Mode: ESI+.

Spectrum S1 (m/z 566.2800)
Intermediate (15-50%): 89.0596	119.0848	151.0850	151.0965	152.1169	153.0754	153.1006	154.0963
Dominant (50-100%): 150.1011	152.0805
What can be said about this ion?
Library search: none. No formula scored well. Fragments with one fitting formula: 154.0963 C7H12N3O+, 152.1169 C8H14N3+, 152.0805 C7H10N3O+, 150.1011 C8H12N3+, 119.0848 C9H11+, 89.0596 C4H9O2+. Commonly read as 89.0596 (polyethylene glycol unit), though other structures fit. Retention 15.2 min.

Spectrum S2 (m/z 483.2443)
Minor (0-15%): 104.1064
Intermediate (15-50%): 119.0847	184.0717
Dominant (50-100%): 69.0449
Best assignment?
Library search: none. No formula scored well. Fragments with one fitting formula: 119.0847 C9H11+, 104.1064 C5H14NO+, 69.0449 C3H5N2+. Retention 15.2 min.

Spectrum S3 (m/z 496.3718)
Minor (0-15%): 60.0811 [C3H10N+]	86.0964 [C5H12N+]	105.1101	144.8457
Intermediate (15-50%): 184.0717 [C5H15NO4P+]
Dominant (50-100%): 104.1066 [C5H14NO+]
Which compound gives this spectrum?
Likely the lipid LPC O-17:0 (C25H54NO6P, [M+H]+). (p = 0.79). Retention 15.3 min.

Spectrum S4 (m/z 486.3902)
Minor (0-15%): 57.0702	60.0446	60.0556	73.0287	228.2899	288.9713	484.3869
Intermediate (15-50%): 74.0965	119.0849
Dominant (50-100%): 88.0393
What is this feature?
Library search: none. Formula candidates: C31H52NO3+ (score 0.85, explains 66%). Under C31H52NO3+: main product ions: 119.0849 C9H11+, 88.0393 C3H6NO2+, 74.0965 C4H12N+, 73.0287 C3H5O2+, 60.0446 C2H6NO+, 57.0702 C4H9+. Retention 15.3 min.

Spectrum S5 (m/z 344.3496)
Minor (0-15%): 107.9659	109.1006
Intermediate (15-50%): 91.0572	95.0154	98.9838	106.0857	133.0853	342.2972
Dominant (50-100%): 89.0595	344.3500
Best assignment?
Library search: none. No formula scored well. Fragments with one fitting formula: 133.0853 C6H13O3+, 109.1006 C8H13+, 106.0857 C4H12NO2+, 89.0595 C4H9O2+. Commonly read as 133.0853 (polyethylene glycol unit), 89.0595 (polyethylene glycol unit), though other structures fit. Retention 15.4 min.

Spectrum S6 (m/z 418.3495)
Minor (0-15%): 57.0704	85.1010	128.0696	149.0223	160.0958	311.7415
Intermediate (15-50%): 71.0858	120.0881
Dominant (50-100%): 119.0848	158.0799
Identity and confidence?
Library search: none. No formula scored well. Fragments with one fitting formula: 160.0958 C7H14NO3+, 119.0848 C9H11+, 71.0858 C5H11+. Retention 15.4 min.

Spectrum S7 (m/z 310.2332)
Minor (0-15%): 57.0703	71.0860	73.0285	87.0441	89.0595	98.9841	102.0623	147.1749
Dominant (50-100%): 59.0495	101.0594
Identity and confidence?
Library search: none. No formula scored well. Fragments with one fitting formula: 101.0594 C5H9O2+, 89.0595 C4H9O2+, 87.0441 C4H7O2+, 73.0285 C3H5O2+, 59.0495 C3H7O+, 57.0703 C4H9+. Retention 15.4 min.

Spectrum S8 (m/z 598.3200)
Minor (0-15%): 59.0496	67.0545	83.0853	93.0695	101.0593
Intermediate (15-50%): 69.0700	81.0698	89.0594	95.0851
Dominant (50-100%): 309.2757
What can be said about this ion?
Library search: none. Formula candidates: C30H48NO11+ (score 0.17, explains 79%); C27H52NO11S+ (score 0.09, explains 79%). Fragments with one fitting formula: 101.0593 C5H9O2+, 95.0851 C7H11+, 93.0695 C7H9+, 89.0594 C4H9O2+, 83.0853 C6H11+, 81.0698 C6H9+, 69.0700 C5H9+, 67.0545 C5H7+, 59.0496 C3H7O+. Commonly read as 89.0594 (polyethylene glycol unit), though other structures fit. Retention 15.4 min.

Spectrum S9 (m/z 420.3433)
Minor (0-15%): 57.0702 [C4H9+]	69.0702 [C5H9+]	158.0792	276.3005
Intermediate (15-50%): 56.0498 [C3H6N+]	71.0856 [C5H11+]	119.0850 [C9H11+]	120.0884	149.0224 [C8H5O3+]
Dominant (50-100%): 104.0702 [C4H10NO2+]
Annotation?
Best ion formula, uncertain: C26H46NO3+. (p = 0.68). Retention 15.5 min.
Possible structures for C26H46NO3 [M]+ (probability): 0.11 CC12CCC(C1)C(C)(C)C2OC(=O)C[N+](C)(C)CCOC1CC2CCC1(C)C2(C)C; 0.89 something else

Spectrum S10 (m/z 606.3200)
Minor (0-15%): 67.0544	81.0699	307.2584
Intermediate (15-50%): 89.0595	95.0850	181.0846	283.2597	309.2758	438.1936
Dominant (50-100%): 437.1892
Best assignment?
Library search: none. No formula scored well. Fragments with one fitting formula: 95.0850 C7H11+, 89.0595 C4H9O2+, 81.0699 C6H9+, 67.0544 C5H7+. Commonly read as 89.0595 (polyethylene glycol unit), though other structures fit. Retention 15.5 min.

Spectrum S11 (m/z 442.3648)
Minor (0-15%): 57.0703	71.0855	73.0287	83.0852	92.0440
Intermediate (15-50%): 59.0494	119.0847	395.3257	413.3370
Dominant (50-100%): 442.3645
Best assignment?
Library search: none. No formula scored well. Fragments with one fitting formula: 119.0847 C9H11+, 83.0852 C6H11+, 73.0287 C3H5O2+, 71.0855 C5H11+, 59.0494 C3H7O+, 57.0703 C4H9+. Retention 15.5 min.

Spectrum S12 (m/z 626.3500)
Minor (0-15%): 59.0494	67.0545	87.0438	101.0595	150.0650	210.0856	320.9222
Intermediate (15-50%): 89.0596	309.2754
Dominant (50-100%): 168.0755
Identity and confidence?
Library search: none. No formula scored well. Fragments with one fitting formula: 168.0755 C7H10N3O2+, 101.0595 C5H9O2+, 89.0596 C4H9O2+, 87.0438 C4H7O2+, 67.0545 C5H7+, 59.0494 C3H7O+. Commonly read as 89.0596 (polyethylene glycol unit), though other structures fit. Retention 15.6 min.

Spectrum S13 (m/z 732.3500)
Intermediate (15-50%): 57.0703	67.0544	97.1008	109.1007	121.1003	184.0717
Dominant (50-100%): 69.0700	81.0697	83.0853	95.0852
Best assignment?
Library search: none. Formula candidates: C36H55NNaO13+ (score 0.12, explains 100%); C45H50NO8+ (score 0.10, explains 97%). Fragments with one fitting formula: 121.1003 C9H13+, 109.1007 C8H13+, 97.1008 C7H13+, 95.0852 C7H11+, 83.0853 C6H11+, 81.0697 C6H9+, 69.0700 C5H9+, 67.0544 C5H7+, 57.0703 C4H9+. Retention 15.8 min.

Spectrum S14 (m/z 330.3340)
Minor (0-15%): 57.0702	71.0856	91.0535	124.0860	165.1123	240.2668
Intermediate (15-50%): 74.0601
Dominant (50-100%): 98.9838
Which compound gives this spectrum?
Best ion formula, uncertain: C20H44NO2+. Some main peaks are unassigned, so the spectrum may be mixed. Retention 15.9 min.

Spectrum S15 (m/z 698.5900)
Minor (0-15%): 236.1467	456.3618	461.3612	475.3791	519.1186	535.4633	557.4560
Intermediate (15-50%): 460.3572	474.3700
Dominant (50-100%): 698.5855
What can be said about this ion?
Best ion formula, uncertain: C41H80NO7+. Retention 15.9 min.

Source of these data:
Source: Theonella swinhoei
Acquired on: Q Exactive
Strain: yellow chemotype
Dataset: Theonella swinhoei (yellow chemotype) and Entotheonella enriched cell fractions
